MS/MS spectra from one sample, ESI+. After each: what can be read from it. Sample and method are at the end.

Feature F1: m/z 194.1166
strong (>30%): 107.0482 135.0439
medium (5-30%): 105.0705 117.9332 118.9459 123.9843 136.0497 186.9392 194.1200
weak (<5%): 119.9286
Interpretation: Composition C11H16NO2+; not identified further. A better scan would help confirm this. RT 234 s.
Peaks:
135.0439 = C8H7O2+ (loss of C3H9N)
107.0482 = C7H7O+ (loss of C4H9NO)
105.0705 = C8H9+ (loss of C3H7NO2)
Ranked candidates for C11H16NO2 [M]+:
(4-carboxyphenyl)methyl-trimethylazanium, C[N+](C)(C)Cc1ccc(C(=O)O)cc1, p=0.22
something else, p=0.78

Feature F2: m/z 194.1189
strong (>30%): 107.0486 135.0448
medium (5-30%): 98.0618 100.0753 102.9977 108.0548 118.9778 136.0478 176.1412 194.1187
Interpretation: Composition C11H16NO2+; not identified further. A better scan would help confirm this. RT 239 s.
Peaks:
194.1187 = C11H16NO2+ (precursor)
135.0448 = C8H7O2+ (loss of C3H9N)
107.0486 = C7H7O+ (loss of C4H9NO)
100.0753 = C5H10NO+ (loss of C6H6O)

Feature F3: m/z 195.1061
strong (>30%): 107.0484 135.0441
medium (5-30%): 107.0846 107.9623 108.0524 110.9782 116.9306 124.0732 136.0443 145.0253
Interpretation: No annotation. RT 259 s.

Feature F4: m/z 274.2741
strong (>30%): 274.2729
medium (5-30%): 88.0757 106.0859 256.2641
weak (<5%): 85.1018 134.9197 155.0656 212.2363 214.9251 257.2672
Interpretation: Ion C16H36NO2+, likely [M+H]+ of C16H35NO2; structure open. RT 261 s.
Peaks:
274.2729 = C16H36NO2+ (precursor)
256.2641 = C16H34NO+ (loss of H2O)
212.2363 = C14H30N+ (loss of C2H6O2)
106.0859 = C4H12NO2+ (loss of C12H24)
88.0757 = C4H10NO+ (loss of C12H26O)
85.1018 = C6H13+ (loss of C10H23NO2)
Ranked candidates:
Lauryldiethanolamine, CCCCCCCCCCCCN(CCO)CCO as [M+H]+, p=0.25
Palmitic acid, CCCCCCCCCCCCCCCC(=O)O as [M+NH4]+, p=0.10
something else, p=0.65

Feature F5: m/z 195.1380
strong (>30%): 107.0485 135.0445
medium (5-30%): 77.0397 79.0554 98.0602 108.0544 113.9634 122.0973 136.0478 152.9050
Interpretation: Ion formula probably C12H19O2+. A better scan would help confirm this. Some main peaks are unassigned, so the spectrum may be mixed. RT 279 s.

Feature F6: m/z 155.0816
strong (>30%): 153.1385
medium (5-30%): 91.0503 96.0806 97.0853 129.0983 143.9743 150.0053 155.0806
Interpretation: Ion formula probably C7H11N2O2+. A better scan would help confirm this. Some main peaks are unassigned, so the spectrum may be mixed. RT 285 s.

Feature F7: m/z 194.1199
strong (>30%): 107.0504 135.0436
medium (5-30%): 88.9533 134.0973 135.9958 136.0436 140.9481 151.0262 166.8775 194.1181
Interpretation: Fragments with one fitting formula: 134.0973 C9H12N+. RT 285 s.

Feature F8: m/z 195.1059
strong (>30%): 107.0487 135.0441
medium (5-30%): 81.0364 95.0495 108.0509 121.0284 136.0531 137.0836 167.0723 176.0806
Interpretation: No confident match or formula. RT 327 s.

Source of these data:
MS platform: maXis
Run type: blank
Method: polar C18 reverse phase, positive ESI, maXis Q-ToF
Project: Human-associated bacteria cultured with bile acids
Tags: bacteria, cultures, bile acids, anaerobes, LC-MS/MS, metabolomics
